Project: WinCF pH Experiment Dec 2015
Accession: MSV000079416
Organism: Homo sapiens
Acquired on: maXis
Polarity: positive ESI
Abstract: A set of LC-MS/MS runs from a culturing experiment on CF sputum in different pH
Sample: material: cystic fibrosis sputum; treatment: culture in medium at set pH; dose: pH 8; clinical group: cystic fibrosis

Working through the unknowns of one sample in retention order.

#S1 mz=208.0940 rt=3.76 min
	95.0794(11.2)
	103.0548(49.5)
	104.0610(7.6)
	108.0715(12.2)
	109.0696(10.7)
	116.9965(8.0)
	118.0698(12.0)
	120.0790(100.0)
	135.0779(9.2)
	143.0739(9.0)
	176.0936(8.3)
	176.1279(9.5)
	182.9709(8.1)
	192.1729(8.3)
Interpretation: Ion formula C11H14NO3+; adduct and structure open. A better scan would help confirm this.

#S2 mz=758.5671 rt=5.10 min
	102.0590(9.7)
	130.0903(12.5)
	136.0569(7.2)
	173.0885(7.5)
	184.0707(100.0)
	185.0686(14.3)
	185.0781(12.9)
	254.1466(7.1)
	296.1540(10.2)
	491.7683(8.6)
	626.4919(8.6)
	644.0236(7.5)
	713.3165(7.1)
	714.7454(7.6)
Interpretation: Best ion formula, uncertain: C42H81NO8P+.

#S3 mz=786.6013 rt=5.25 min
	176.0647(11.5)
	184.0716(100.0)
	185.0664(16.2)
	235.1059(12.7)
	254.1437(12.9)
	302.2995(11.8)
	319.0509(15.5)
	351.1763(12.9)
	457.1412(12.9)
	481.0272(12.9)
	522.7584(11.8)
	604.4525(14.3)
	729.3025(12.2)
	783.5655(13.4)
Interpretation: Best ion formula, uncertain: C44H85NO8P+. A better scan would help confirm this.

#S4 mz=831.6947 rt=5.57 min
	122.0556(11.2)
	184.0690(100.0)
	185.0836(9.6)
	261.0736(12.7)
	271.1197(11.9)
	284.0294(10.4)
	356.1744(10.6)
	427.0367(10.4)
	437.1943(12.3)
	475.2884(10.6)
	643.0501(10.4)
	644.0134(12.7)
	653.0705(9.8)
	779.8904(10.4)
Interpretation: Best ion formula, uncertain: C47H96N2O7P+. A better scan would help confirm this.

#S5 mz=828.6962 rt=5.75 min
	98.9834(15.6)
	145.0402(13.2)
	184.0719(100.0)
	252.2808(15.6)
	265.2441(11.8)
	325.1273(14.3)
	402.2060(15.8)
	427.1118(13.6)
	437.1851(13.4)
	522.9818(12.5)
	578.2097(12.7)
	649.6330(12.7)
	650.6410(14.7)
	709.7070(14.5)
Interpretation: Not annotated.

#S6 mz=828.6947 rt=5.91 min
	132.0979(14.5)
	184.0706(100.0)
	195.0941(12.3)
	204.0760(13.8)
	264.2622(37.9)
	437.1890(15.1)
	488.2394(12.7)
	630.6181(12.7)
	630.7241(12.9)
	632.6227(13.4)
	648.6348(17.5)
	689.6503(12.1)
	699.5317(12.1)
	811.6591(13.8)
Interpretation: Precursor loses C6H12O6 to 648.6348.

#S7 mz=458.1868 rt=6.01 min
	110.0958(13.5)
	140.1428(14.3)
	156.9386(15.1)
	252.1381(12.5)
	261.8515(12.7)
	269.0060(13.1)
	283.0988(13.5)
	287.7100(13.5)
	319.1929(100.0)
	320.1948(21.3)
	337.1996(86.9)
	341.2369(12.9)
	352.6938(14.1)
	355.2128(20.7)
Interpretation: Fragments with one fitting formula: 140.1428 C9H18N+, 110.0958 C7H12N+.

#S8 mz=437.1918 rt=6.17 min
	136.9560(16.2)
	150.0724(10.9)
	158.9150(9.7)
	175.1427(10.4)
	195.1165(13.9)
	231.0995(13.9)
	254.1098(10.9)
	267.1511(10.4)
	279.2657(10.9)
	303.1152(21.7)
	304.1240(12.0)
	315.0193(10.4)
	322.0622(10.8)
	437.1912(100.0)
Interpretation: Ion formula C24H30NaO6+; adduct and structure open. This ion alone may not settle the call.
